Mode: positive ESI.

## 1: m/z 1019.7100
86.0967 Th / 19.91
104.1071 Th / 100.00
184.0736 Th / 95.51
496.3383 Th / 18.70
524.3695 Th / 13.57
Low-mass fragments fit 104.1071 C5H14NO+, 86.0967 C5H12N+. Possible markers: 104.1071 (choline). tR 408 s.

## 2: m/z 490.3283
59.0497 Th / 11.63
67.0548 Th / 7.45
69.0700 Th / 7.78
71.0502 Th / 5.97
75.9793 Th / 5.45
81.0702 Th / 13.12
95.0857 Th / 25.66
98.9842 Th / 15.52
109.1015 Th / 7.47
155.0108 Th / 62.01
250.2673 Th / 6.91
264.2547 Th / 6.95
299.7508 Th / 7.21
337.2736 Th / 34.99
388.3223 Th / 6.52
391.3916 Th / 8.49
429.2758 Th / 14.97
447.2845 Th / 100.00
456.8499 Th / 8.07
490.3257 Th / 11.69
A weak lead: LPE O-18:0, C23H50NO6P, [M+Na]+. This scan alone may not settle the call. Estimated probability 0.68. tR 413 s.
Peaks: 490.3257 C23H50NNaO6P+ precursor | 447.2845 C21H45NaO6P+ (loss of C2H5N) | 429.2758 C21H43NaO5P+ (loss of C2H7NO) | 337.2736 C21H37O3+ | 109.1015 C8H13+ | 95.0857 C7H11+ | 81.0702 C6H9+ | 71.0502 C4H7O+ | 69.0700 C5H9+ | 67.0548 C5H7+ | 59.0497 C3H7O+

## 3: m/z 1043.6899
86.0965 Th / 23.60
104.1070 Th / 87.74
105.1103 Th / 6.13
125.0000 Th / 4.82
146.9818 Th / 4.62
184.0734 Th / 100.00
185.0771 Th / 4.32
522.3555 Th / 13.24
Low-mass fragments fit 104.1070 C5H14NO+, 86.0965 C5H12N+. Possible markers: 104.1070 (choline). tR 377 s.

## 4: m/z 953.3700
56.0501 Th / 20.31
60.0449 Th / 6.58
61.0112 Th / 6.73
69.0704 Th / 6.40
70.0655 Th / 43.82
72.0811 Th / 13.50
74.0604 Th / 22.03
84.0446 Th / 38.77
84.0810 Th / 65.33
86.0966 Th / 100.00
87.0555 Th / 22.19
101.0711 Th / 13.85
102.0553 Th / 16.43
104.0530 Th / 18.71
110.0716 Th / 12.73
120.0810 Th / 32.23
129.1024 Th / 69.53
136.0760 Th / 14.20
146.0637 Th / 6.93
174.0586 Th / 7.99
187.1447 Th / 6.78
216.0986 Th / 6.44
Low-mass fragments fit 136.0760 C8H10NO+, 120.0810 C8H10N+, 110.0716 C5H8N3+, 102.0553 C4H8NO2+, 101.0711 C4H9N2O+, 87.0555 C3H7N2O+, 86.0966 C5H12N+, 84.0810 C5H10N+, 84.0446 C4H6NO+, 74.0604 C3H8NO+, 72.0811 C4H10N+, 70.0655 C4H8N+, 69.0704 C5H9+, 60.0449 C2H6NO+, 56.0501 C3H6N+. Possible markers: 120.0810 (phenylalanine immonium), 86.0966 (leucine or isoleucine immonium), 84.0810 (lysine or pipecolate immonium). tR 263 s.

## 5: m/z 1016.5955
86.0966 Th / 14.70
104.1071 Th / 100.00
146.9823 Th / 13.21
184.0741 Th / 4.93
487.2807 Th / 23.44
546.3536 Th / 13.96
Low-mass fragments fit 104.1071 C5H14NO+, 86.0966 C5H12N+. Possible markers: 104.1071 (choline). tR 406 s.

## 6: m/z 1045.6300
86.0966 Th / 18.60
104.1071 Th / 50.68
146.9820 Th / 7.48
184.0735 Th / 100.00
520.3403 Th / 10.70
Low-mass fragments fit 104.1071 C5H14NO+, 86.0966 C5H12N+. Possible markers: 104.1071 (choline). tR 356 s.

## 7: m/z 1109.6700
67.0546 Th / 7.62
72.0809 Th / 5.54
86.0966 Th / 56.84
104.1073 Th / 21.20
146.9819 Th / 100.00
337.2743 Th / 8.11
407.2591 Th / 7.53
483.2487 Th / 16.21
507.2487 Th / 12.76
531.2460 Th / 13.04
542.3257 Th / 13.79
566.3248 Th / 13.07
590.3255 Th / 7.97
Low-mass fragments fit 104.1073 C5H14NO+, 86.0966 C5H12N+, 72.0809 C4H10N+, 67.0546 C5H7+. Possible markers: 104.1073 (choline). tR 355 s.

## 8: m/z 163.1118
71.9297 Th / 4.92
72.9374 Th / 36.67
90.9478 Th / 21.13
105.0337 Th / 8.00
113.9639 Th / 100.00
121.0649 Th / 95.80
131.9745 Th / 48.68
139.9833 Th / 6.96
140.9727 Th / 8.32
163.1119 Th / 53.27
Likely inorganic or metal-containing ion. Estimated probability 0.80. tR 325 s.

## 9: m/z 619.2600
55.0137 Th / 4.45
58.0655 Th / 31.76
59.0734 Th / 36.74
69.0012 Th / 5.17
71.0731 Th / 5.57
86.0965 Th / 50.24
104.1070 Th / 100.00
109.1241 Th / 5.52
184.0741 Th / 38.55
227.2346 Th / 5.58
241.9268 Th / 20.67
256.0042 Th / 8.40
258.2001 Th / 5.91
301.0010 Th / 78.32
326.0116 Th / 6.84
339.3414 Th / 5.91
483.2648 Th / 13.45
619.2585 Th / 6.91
Low-mass fragments fit 104.1070 C5H14NO+, 86.0965 C5H12N+, 58.0655 C3H8N+. Possible markers: 104.1070 (choline). tR 360 s.

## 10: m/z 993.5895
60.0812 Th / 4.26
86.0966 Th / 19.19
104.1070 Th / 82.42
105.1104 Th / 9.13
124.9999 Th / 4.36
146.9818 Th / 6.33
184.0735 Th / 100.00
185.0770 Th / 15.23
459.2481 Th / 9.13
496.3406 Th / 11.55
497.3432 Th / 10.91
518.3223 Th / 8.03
Low-mass fragments fit 104.1070 C5H14NO+, 86.0966 C5H12N+. Possible markers: 104.1070 (choline). tR 367 s.

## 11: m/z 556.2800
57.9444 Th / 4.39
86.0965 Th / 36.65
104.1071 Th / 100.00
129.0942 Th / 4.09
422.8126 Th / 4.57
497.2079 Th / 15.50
Likely the lipid LPC 18:3 (C26H48NO7P, [M+K]+). Estimated probability 0.72. tR 340 s.
Peaks: 497.2079 C23H39KO7P+ (loss of C3H9N) | 104.1071 C5H14NO+ | 86.0965 C5H12N+

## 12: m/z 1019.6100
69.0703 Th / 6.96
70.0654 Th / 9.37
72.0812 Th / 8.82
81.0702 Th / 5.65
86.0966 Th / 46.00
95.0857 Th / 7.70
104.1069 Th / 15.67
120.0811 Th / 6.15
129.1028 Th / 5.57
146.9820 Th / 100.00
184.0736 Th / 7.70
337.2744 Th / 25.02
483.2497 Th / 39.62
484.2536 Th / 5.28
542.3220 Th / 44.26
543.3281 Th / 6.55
Low-mass fragments fit 120.0811 C8H10N+, 104.1069 C5H14NO+, 95.0857 C7H11+, 86.0966 C5H12N+, 81.0702 C6H9+, 72.0812 C4H10N+, 70.0654 C4H8N+, 69.0703 C5H9+. Possible markers: 104.1069 (choline). tR 354 s.

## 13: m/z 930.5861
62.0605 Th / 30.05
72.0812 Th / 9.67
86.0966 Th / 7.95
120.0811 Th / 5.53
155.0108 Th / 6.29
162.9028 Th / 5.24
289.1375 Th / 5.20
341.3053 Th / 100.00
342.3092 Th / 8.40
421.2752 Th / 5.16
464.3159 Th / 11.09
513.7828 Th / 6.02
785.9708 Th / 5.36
Low-mass fragments fit 120.0811 C8H10N+, 86.0966 C5H12N+, 72.0812 C4H10N+, 62.0605 C2H8NO+. tR 403 s.

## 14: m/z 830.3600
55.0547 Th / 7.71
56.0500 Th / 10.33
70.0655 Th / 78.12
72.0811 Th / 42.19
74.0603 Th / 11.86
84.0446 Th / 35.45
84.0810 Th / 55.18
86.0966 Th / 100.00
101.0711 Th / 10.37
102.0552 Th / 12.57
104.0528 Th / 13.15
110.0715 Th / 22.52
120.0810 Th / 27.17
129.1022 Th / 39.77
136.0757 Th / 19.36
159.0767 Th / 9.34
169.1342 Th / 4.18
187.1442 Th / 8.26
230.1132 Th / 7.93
Low-mass fragments fit 159.0767 C6H11N2O3+, 136.0757 C8H10NO+, 120.0810 C8H10N+, 110.0715 C5H8N3+, 102.0552 C4H8NO2+, 101.0711 C4H9N2O+, 86.0966 C5H12N+, 84.0810 C5H10N+, 84.0446 C4H6NO+, 74.0603 C3H8NO+, 72.0811 C4H10N+, 70.0655 C4H8N+, 56.0500 C3H6N+, 55.0547 C4H7+. Possible markers: 136.0757 (tyrosine immonium), 120.0810 (phenylalanine immonium), 110.0715 (histidine immonium). tR 278 s.

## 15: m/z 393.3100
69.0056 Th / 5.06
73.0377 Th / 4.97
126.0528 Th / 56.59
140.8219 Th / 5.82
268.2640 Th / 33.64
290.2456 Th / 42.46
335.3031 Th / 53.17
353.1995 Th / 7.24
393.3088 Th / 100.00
[M+Na]+ of C21H42N2O3; a weak lead is Myristamidopropyl betaine, CCCCCCCCCCCCCC(=O)NCCC[N+](C)(C)CC(=O)[O-] or something close to it. Class: Carboxylic acids and derivatives. Estimated probability 0.59. tR 328 s.
Structure candidates for C21H42N2O3 [M+Na]+, most likely first: Myristamidopropyl betaine, CCCCCCCCCCCCCC(=O)NCCC[N+](C)(C)CC(=O)[O-] 0.59 | something else 0.41
Peaks: 393.3088 C21H42N2NaO3+ precursor | 335.3031 C19H40N2NaO+ (loss of C2H2O2) | 290.2456 C17H33NNaO+ | 268.2640 C17H34NO+ | 126.0528 C4H9NNaO2+

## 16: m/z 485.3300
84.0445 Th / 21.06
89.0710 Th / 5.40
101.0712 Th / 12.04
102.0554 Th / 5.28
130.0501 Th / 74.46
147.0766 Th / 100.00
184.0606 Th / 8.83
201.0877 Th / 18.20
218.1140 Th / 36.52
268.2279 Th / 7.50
Low-mass fragments fit 147.0766 C5H11N2O3+, 130.0501 C5H8NO3+, 102.0554 C4H8NO2+, 101.0712 C4H9N2O+, 89.0710 C3H9N2O+, 84.0445 C4H6NO+. Possible markers: 84.0445 (glutamate or glutamine fragment). tR 340 s.

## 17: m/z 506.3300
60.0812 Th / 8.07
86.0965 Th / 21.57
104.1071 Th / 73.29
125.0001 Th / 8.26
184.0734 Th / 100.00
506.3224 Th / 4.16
Tentative formulas, best first: C23H49NNaO9+ (87% of fragment height). Low-mass fragments fit 104.1071 C5H14NO+, 86.0965 C5H12N+, 60.0812 C3H10N+. Possible markers: 104.1071 (choline). tR 341 s.

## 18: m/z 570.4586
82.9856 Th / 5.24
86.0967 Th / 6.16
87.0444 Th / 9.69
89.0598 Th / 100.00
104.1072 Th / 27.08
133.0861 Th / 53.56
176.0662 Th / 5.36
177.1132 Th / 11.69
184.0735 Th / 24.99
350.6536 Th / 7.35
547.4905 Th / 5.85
Tentative composition C29H64NO9+. Estimated probability 0.66. tR 431 s.
Peaks: 184.0735 C9H12O4+• | 177.1132 C8H17O4+ | 133.0861 C6H13O3+ | 89.0598 C4H9O2+ | 87.0444 C4H7O2+

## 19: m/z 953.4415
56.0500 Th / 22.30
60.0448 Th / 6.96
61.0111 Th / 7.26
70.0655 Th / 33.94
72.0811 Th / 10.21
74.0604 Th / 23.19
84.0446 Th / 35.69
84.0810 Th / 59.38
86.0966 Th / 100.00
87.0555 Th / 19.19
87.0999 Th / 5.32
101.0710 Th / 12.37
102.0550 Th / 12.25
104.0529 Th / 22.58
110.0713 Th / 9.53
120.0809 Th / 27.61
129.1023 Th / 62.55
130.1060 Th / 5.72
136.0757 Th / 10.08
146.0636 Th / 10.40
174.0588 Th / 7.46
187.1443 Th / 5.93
Low-mass fragments fit 136.0757 C8H10NO+, 120.0809 C8H10N+, 110.0713 C5H8N3+, 102.0550 C4H8NO2+, 101.0710 C4H9N2O+, 87.0555 C3H7N2O+, 86.0966 C5H12N+, 84.0810 C5H10N+, 84.0446 C4H6NO+, 74.0604 C3H8NO+, 72.0811 C4H10N+, 70.0655 C4H8N+, 60.0448 C2H6NO+, 56.0500 C3H6N+. Possible markers: 120.0809 (phenylalanine immonium), 86.0966 (leucine or isoleucine immonium), 84.0810 (lysine or pipecolate immonium). tR 251 s.

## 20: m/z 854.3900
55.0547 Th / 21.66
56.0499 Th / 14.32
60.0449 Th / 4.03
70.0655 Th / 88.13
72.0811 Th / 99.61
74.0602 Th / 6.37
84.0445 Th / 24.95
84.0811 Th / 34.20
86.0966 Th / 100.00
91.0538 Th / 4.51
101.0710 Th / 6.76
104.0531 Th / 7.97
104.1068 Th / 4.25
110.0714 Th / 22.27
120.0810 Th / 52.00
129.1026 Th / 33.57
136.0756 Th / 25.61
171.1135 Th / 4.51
Low-mass fragments fit 136.0756 C8H10NO+, 120.0810 C8H10N+, 110.0714 C5H8N3+, 101.0710 C4H9N2O+, 86.0966 C5H12N+, 84.0811 C5H10N+, 84.0445 C4H6NO+, 74.0602 C3H8NO+, 72.0811 C4H10N+, 70.0655 C4H8N+, 56.0499 C3H6N+, 55.0547 C4H7+. Possible markers: 136.0756 (tyrosine immonium), 120.0810 (phenylalanine immonium), 110.0714 (histidine immonium). tR 343 s.

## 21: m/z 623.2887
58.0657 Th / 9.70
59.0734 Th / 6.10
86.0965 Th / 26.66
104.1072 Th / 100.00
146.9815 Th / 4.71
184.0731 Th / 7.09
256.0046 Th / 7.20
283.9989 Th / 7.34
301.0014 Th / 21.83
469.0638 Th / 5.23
Low-mass fragments fit 104.1072 C5H14NO+, 86.0965 C5H12N+, 58.0657 C3H8N+. Possible markers: 104.1072 (choline). tR 410 s.

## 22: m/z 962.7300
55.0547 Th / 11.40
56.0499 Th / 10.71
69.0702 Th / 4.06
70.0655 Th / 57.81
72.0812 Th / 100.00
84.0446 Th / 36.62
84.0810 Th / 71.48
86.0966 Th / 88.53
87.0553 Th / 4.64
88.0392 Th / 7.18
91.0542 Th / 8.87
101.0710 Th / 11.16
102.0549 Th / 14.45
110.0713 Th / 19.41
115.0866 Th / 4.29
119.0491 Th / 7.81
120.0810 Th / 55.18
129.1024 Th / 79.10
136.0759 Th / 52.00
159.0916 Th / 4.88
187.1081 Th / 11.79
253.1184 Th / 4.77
Low-mass fragments fit 136.0759 C8H10NO+, 120.0810 C8H10N+, 110.0713 C5H8N3+, 102.0549 C4H8NO2+, 101.0710 C4H9N2O+, 91.0542 C7H7+, 88.0392 C3H6NO2+, 86.0966 C5H12N+, 84.0810 C5H10N+, 84.0446 C4H6NO+, 72.0812 C4H10N+, 70.0655 C4H8N+, 56.0499 C3H6N+, 55.0547 C4H7+. Possible markers: 136.0759 (tyrosine immonium), 120.0810 (phenylalanine immonium), 110.0713 (histidine immonium). tR 279 s.

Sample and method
Source: Mus musculus
Instrument: Q Exactive
Preparation in this study: Tissue extracted with methanol-water (1:1), sulfadimethoxine internal standard; reverse phase C18 LC-MS/MS on Q Exactive, positive electrospray.
Sample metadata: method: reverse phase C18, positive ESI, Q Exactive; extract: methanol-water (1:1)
Data set: ABX 3D Mouse Plates 1-16
